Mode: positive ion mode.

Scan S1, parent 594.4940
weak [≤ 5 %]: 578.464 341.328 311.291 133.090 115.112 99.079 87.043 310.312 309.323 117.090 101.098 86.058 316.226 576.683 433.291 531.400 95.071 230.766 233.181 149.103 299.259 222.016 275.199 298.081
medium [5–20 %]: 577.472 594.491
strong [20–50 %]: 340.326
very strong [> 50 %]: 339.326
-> Likely formula C32H64O8 ([M+NH4]+, ion C32H68NO8+). Some main peaks are unassigned, so the spectrum may be mixed. tR 518 s.

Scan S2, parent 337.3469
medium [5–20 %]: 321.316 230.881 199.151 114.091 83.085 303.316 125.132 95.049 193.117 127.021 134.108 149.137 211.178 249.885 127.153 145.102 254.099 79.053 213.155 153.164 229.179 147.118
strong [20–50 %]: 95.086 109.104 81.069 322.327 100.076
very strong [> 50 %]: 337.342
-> Fragments with one fitting formula: 153.164 C11H21+, 125.132 C9H17+, 100.076 C5H10NO+, 95.086 C7H11+, 83.085 C6H11+. tR 519 s.

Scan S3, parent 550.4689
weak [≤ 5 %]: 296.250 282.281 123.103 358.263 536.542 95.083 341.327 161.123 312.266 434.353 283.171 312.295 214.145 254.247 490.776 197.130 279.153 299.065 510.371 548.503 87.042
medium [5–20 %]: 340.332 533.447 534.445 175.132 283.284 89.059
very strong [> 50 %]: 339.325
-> Likely formula C30H60O7 ([M+NH4]+, ion C30H64NO7+). Some main peaks are unassigned, so the spectrum may be mixed. tR 519 s.

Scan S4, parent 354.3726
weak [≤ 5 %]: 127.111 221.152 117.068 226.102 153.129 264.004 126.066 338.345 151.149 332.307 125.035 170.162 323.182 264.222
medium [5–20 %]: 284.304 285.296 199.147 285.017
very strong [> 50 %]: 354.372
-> Composition C23H48NO+; not identified further. A better scan would help confirm this. tR 520 s.

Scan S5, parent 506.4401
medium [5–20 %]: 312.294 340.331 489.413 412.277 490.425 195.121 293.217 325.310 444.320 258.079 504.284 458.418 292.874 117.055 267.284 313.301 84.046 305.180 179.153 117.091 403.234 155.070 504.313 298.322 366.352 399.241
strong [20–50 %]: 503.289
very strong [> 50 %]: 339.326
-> Tentative composition C28H60NO6+. A better scan would help confirm this. Some main peaks are unassigned, so the spectrum may be mixed. tR 520 s.

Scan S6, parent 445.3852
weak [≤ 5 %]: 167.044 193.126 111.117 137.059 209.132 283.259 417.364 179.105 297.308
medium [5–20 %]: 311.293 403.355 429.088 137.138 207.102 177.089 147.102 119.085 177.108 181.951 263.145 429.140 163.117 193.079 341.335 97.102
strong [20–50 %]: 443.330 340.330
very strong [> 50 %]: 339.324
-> Fragments with one fitting formula: 147.102 C7H15O3+, 119.085 C9H11+. tR 521 s.

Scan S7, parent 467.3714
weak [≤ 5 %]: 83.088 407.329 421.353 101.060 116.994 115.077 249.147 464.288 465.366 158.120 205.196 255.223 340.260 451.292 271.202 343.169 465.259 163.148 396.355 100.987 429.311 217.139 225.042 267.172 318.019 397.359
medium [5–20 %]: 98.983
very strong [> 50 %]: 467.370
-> Tentative composition C26H52NaO5+. This ion alone may not settle the call. tR 522 s.

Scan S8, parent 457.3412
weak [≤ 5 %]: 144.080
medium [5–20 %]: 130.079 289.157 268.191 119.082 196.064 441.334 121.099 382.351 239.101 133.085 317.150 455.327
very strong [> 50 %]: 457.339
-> Tentative composition C28H45N2O3+. A better scan would help confirm this. tR 525 s.

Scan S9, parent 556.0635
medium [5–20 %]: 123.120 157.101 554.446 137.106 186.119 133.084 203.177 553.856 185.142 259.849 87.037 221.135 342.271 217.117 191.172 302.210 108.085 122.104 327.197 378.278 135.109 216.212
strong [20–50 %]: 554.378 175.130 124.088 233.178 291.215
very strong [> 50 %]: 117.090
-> Fragments with one fitting formula: 157.101 C12H13+. tR 527 s.

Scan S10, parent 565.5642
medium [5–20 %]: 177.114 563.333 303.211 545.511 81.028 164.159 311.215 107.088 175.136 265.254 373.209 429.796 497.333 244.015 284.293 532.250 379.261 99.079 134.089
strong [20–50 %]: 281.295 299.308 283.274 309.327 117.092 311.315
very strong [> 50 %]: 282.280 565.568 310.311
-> [M+H]+ of C36H72N2O2; a weak lead is N-[2-(hexadecanoylamino)ethyl]octadecanamide, CCCCCCCCCCCCCCCCCC(=O)NCCNC(=O)CCCCCCCCCCCCCCC or something close to it. A better scan would help confirm this. Confidence 0.69. tR 527 s.
Ranked candidates for C36H72N2O2 [M+H]+: N-[2-(hexadecanoylamino)ethyl]octadecanamide, CCCCCCCCCCCCCCCCCC(=O)NCCNC(=O)CCCCCCCCCCCCCCC: 0.69; not listed: 0.31
Assigned peaks: m/z 565.568 precursor; m/z 310.311 C20H40NO+; m/z 309.327 C20H41N2+; m/z 284.293 C18H38NO+; m/z 283.274 C17H35N2O+; m/z 282.280 C18H36NO+; m/z 281.295 C18H37N2+; m/z 175.136 C12H17N+•; m/z 99.079 C6H11O+

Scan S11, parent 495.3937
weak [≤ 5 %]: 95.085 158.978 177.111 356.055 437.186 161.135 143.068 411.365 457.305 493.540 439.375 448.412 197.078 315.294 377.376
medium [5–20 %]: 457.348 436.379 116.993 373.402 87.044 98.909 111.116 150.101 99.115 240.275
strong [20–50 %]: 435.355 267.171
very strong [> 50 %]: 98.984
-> Fragments with one fitting formula: 111.116 C8H15+, 87.044 C4H7O2+. tR 528 s.

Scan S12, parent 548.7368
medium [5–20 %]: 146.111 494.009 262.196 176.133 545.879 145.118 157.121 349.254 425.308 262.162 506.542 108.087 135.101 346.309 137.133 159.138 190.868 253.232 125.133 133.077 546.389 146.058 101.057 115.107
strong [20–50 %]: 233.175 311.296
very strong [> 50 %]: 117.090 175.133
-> Fragments with one fitting formula: 137.133 C10H17+, 135.101 C6H15O3+, 125.133 C9H17+. tR 529 s.

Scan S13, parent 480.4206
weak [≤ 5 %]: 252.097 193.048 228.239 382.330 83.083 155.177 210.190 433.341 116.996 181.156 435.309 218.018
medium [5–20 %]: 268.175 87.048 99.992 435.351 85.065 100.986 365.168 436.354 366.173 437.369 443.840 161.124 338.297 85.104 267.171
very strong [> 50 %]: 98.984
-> Tentative composition C26H59NO4P+. A better scan would help confirm this. Confidence 0.51. tR 530 s.
Ranked candidates for C26H55O4P [M+NH4]+: didodecyl ethyl phosphate, CCCCCCCCCCCCOP(=O)(OCC)OCCCCCCCCCCCC: 0.16; not listed: 0.84
Assigned peaks: m/z 436.354 C23H51NO4P+; m/z 267.171 C12H28O4P+; m/z 98.984 H4O4P+; m/z 85.065 C5H9O+

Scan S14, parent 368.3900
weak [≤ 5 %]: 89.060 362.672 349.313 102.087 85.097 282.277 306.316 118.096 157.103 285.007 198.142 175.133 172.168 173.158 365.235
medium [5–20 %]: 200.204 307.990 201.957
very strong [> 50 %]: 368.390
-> Composition C24H50NO+; not identified further. A better scan would help confirm this. tR 531 s.

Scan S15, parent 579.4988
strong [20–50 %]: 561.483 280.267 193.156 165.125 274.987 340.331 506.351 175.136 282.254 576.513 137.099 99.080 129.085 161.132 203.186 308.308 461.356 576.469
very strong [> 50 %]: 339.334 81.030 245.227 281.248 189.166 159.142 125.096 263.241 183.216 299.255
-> Composition C36H67O5+; not identified further. Some main peaks are unassigned, so the spectrum may be mixed. tR 533 s.

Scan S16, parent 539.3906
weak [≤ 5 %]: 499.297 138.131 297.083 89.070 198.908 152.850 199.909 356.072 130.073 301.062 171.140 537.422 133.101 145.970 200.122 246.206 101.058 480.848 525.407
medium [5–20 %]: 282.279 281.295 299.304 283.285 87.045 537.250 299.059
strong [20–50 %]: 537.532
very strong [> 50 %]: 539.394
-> Fragments with one fitting formula: 133.101 C10H13+, 89.070 C3H9N2O+. tR 534 s.

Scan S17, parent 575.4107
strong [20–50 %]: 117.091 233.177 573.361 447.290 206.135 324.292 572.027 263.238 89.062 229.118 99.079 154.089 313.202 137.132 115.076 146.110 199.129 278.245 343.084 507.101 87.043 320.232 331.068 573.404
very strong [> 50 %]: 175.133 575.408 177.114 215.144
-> Fragments with one fitting formula: 137.132 C10H17+, 117.091 C6H13O2+, 115.076 C6H11O2+, 87.043 C4H7O2+. tR 535 s.

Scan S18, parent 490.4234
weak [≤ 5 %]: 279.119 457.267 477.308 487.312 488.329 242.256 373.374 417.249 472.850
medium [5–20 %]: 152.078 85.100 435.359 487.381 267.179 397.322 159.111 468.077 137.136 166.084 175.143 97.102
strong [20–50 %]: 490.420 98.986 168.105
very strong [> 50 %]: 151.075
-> Composition C31H56NO3+; not identified further. tR 536 s.

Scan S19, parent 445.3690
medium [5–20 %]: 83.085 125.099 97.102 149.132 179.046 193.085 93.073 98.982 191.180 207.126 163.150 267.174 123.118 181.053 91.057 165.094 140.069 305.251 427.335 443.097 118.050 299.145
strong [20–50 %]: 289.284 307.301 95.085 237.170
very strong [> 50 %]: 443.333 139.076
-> Composition C29H49O3+; not identified further. A better scan would help confirm this. tR 539 s.

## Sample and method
Organism or sample type: Homo sapiens
MS platform: maXis
Study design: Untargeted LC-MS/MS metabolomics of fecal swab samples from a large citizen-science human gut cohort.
Clinical group: healthy
Extract: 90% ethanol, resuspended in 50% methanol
Material: feces
Dataset: AmericanGut3K dataset
Tags: Fecal
MassIVE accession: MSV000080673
